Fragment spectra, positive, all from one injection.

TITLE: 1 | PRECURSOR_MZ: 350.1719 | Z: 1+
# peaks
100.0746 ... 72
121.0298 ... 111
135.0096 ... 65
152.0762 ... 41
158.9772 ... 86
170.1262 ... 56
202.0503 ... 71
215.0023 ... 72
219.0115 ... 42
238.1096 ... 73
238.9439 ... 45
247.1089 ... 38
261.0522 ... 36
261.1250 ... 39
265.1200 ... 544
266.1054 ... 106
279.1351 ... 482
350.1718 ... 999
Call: Low-mass fragments fit 100.0746 C5H10NO+. Formula candidates: C22H24NO3+ (score 0.15, explains 37%). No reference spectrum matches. tR 10.6 min. CE 26.

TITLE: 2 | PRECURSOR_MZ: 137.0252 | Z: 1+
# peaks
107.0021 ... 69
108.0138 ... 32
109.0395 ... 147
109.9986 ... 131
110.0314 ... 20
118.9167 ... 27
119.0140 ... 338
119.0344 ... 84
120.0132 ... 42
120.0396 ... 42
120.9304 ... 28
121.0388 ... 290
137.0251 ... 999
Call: Neutral losses: H2O to 119.0140. Best ion formula, uncertain: C4H9O3S+. A better scan would help confirm this. tR 10.6 min. CE 8.5.

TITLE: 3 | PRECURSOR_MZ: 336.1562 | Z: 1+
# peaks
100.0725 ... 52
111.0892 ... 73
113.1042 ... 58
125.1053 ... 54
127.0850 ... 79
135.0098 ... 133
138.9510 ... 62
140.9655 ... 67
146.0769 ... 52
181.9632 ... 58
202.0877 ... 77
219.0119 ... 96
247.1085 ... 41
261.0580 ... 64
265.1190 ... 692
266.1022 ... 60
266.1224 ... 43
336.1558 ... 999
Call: Low-mass fragments fit 127.0850 C6H11N2O+. Formula candidates: C13H26N3O5S+ (score 0.14, explains 43%). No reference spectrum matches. tR 10.6 min. CE 24.

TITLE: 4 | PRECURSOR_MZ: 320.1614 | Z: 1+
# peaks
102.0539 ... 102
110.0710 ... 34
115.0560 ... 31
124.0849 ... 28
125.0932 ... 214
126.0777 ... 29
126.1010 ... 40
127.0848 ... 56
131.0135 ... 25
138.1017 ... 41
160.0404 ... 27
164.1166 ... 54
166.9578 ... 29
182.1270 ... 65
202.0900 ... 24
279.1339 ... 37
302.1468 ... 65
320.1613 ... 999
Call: Low-mass fragments fit 164.1166 C9H14N3+, 126.1010 C6H12N3+, 102.0539 C4H8NO2+. Formula: undetermined. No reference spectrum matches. tR 10.6 min. CE 23.

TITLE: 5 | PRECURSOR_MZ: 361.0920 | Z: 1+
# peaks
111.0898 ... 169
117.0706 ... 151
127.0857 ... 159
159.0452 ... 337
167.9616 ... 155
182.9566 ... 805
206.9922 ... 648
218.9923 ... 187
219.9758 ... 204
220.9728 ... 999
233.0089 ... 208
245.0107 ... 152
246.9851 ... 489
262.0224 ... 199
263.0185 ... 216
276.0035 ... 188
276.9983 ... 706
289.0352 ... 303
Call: Low-mass fragments fit 127.0857 C6H11N2O+. Formula: undetermined. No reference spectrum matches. tR 10.6 min. CE 26.

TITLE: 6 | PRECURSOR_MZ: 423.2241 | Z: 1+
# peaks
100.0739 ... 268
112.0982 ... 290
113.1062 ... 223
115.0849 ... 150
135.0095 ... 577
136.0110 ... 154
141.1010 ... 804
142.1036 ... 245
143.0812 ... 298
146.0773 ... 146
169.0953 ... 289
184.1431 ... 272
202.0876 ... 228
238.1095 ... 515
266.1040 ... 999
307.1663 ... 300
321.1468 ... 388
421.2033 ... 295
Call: Low-mass fragments fit 169.0953 C8H13N2O2+, 141.1010 C7H13N2O+, 113.1062 C6H13N2+. Formula: undetermined. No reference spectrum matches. tR 10.6 min. CE 31.

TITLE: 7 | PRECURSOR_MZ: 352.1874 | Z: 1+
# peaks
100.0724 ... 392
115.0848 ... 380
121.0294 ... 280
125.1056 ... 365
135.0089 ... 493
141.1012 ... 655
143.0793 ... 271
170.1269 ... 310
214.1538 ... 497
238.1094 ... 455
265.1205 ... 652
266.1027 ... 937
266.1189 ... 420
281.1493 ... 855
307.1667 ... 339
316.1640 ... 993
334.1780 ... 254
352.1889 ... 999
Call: Neutral losses: CH3NO to 307.1667. Low-mass fragments fit 170.1269 C8H16N3O+, 141.1012 C7H13N2O+. Formula: undetermined. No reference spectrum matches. tR 10.6 min. CE 26.

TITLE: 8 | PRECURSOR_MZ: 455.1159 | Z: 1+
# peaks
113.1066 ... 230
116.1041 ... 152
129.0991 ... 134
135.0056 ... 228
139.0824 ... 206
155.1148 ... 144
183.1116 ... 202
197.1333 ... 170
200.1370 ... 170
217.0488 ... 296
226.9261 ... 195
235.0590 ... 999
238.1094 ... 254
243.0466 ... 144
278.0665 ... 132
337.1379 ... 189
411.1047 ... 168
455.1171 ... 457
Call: Low-mass fragments fit 113.1066 C6H13N2+. Formula candidates: C13H23N6O10S+ (score 0.20, explains 72%). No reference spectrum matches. tR 10.7 min. CE 34.

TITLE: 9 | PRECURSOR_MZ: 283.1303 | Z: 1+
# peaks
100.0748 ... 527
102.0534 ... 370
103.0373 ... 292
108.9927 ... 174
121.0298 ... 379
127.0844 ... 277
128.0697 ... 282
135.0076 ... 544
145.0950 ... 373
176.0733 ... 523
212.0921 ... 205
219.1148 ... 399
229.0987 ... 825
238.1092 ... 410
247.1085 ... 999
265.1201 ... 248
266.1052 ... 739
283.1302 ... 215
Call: Neutral losses: 2 H2O to 247.1085, CH3NO to 238.1092, 3 H2O to 229.0987, CH2O2 + H2O to 219.1148. C10H23N2O5S+; most likely C10H22N2O5S as [M+H]+. No structure assigned. Confidence 0.74. tR 10.7 min. CE 20.

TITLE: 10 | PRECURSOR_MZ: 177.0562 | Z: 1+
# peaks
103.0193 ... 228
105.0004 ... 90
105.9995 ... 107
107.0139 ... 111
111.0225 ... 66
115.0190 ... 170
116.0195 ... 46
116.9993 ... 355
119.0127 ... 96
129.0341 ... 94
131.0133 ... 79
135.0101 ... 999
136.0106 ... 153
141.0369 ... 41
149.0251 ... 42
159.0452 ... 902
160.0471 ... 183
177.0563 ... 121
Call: Likely aluminium adduct ion: AlC5H12NO4+. Confidence 0.73. tR 10.7 min. CE 11.7.

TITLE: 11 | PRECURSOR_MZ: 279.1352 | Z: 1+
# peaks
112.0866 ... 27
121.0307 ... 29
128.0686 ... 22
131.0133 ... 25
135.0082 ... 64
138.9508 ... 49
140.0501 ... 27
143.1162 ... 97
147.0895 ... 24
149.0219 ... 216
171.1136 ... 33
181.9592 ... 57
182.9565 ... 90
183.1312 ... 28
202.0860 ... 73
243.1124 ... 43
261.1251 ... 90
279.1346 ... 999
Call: Neutral losses: H2O to 261.1251. Low-mass fragments fit 143.1162 C7H15N2O+. Formula: undetermined. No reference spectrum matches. tR 10.7 min. CE 20.

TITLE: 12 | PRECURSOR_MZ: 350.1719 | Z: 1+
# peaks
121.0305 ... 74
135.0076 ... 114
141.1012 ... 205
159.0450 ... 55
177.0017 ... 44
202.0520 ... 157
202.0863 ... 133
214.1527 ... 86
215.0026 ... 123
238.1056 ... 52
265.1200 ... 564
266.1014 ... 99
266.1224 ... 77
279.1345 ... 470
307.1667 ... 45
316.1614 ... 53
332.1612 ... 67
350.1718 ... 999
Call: Neutral losses: H2O to 332.1612. Low-mass fragments fit 141.1012 C7H13N2O+. Formula: undetermined. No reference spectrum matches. tR 10.7 min. CE 26.

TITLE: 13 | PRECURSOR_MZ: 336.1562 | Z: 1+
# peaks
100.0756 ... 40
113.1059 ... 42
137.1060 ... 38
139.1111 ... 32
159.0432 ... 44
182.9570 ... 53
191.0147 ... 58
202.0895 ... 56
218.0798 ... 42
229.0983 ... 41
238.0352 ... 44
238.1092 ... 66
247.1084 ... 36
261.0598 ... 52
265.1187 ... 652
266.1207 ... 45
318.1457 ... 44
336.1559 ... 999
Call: Low-mass fragments fit 137.1060 C8H13N2+, 113.1059 C6H13N2+. Formula candidates: C13H26N3O5S+ (score 0.20, explains 44%). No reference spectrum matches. tR 10.8 min. CE 24.

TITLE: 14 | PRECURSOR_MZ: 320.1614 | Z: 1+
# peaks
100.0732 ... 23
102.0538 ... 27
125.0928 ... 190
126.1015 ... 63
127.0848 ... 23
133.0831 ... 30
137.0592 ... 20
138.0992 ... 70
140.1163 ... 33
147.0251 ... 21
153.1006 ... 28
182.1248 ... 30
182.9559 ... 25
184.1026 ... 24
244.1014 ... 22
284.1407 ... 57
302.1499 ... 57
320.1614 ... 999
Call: Neutral losses: H2O to 302.1499, 2 H2O to 284.1407. Low-mass fragments fit 153.1006 C8H13N2O+, 126.1015 C6H12N3+, 102.0538 C4H8NO2+. Formula: undetermined. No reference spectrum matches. tR 10.8 min. CE 23.

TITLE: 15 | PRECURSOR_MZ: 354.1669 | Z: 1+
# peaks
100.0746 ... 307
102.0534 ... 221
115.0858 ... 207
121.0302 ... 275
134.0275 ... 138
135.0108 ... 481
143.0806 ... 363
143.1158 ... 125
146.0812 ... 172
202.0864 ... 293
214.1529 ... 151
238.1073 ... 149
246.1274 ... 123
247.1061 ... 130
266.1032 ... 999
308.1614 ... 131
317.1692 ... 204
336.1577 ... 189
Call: Neutral losses: CH2O2 to 308.1614. Low-mass fragments fit 115.0858 C5H11N2O+, 100.0746 C5H10NO+. Formula: undetermined. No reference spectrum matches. tR 10.8 min. CE 26.

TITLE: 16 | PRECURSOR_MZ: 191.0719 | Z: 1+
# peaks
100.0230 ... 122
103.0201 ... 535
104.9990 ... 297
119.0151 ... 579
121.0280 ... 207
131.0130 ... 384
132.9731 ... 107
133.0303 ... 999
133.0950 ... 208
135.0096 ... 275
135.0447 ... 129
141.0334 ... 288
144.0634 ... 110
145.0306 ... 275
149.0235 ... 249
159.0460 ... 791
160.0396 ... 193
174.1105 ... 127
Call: Neutral losses: CH4O to 159.0460, C2H6O to 145.0306, C4H8 to 135.0096. Formula candidates: C8H15O3S+ (score 0.61, explains 48%). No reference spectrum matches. tR 10.8 min. CE 13.

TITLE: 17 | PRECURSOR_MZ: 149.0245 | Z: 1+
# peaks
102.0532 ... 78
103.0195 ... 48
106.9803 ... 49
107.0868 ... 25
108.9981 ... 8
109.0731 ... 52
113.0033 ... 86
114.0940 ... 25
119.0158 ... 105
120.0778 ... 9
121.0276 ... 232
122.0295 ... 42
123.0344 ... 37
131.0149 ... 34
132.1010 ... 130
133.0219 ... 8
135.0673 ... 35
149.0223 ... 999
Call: Neutral losses: H2O to 131.0149, 2 H2O to 113.0033, CH2O2 to 103.0195. Formula: undetermined. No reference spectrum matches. tR 10.8 min. CE 9.

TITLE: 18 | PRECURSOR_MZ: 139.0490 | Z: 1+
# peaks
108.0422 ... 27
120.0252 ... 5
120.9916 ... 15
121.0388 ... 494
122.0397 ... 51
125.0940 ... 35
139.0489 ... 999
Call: Neutral losses: H2O to 121.0388. C6H7N2O2+; most likely C6H6N2O2 as [M+H]+. No structure assigned. Confidence 0.70. tR 10.8 min. CE 9.
Candidates for C6H6N2O2 [M+H]+, with the chance of each: Nicoxamat, O=C(NO)c1cccnc1 (0.28); Urocanic acid, O=C(O)C=Cc1cnc[nH]1 (0.05); 2-aminonicotinic acid, Nc1ncccc1C(=O)O (0.04); none of these (0.63)

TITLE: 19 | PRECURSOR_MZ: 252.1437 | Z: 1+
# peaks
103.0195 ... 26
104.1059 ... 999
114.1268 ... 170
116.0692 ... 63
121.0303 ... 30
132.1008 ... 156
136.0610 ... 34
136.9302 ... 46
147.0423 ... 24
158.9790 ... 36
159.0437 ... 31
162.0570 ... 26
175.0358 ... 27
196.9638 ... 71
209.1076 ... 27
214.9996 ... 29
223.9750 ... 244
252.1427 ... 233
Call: Low-mass fragments fit 132.1008 C6H14NO2+, 116.0692 C5H10NO2+, 114.1268 C7H16N+, 104.1059 C5H14NO+. Often a marker: 104.1059 (choline); isomers are possible. Formula: undetermined. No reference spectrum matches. tR 10.8 min. CE 18.

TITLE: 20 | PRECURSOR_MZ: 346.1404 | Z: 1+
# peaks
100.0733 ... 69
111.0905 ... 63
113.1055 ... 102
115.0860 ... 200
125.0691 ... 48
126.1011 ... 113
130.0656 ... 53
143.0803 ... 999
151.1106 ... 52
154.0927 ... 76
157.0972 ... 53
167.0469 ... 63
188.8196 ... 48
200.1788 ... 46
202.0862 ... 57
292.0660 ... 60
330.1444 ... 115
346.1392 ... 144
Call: Low-mass fragments fit 151.1106 C10H15O+, 143.0803 C6H11N2O2+, 126.1011 C6H12N3+, 111.0905 C6H11N2+. Formula: undetermined. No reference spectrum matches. tR 10.8 min. CE 25.

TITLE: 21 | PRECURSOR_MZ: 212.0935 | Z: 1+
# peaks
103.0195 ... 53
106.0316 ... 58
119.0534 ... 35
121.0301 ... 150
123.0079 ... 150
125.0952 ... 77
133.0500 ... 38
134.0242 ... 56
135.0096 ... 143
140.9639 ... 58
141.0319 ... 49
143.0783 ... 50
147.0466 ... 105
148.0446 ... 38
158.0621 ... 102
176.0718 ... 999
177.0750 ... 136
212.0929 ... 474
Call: Neutral losses: 2 H2O to 176.0718, 3 H2O to 158.0621, C3H9NO2 to 121.0301. Formula candidates: C7H18NO4S+ (score 0.23, explains 28%). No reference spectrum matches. tR 10.9 min. CE 14.5.

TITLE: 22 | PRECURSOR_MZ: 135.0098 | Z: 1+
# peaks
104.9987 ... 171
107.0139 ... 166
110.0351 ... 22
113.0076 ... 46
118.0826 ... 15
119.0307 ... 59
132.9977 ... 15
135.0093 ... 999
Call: Neutral losses: CO to 107.0139, CH2O to 104.9987. Formula: undetermined. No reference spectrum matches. tR 10.9 min. CE 8.

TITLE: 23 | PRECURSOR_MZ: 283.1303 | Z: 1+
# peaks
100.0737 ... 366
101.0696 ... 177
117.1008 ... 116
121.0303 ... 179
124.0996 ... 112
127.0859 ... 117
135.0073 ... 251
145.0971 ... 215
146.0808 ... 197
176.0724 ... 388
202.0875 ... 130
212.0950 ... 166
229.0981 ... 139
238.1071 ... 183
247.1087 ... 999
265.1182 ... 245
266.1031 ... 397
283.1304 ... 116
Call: Neutral losses: NH3 to 266.1031, H2O to 265.1182, 2 H2O to 247.1087, 3 H2O to 229.0981. C10H23N2O5S+; most likely C10H22N2O5S as [M+H]+. No structure assigned. Confidence 0.75. tR 10.9 min. CE 20.

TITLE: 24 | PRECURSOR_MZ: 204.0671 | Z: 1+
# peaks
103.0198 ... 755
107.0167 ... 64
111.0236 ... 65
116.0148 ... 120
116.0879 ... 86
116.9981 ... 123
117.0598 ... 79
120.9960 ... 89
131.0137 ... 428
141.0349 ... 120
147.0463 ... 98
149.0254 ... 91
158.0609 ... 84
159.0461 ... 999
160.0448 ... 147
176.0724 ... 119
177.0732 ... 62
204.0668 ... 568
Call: Neutral losses: CO to 176.0724, CH3NO to 159.0461. Formula: undetermined. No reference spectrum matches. tR 10.9 min. CE 14.

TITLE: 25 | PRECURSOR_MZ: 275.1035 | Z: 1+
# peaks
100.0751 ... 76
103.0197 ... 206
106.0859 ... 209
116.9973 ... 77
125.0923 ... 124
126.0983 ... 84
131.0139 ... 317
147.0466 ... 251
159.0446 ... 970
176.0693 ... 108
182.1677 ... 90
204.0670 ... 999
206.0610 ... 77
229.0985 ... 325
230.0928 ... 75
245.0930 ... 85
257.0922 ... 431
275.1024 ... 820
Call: Neutral losses: H2O to 257.0922, CH2O2 to 229.0985. Low-mass fragments fit 100.0751 C5H10NO+. Formula: undetermined. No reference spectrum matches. tR 10.9 min. CE 20.

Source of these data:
Source: Homo sapiens
MS platform: Agilent 6550 QTOF
Method: HILIC positive mode
Material: follicular fluid
Clinical group: unexplained infertility
Sample: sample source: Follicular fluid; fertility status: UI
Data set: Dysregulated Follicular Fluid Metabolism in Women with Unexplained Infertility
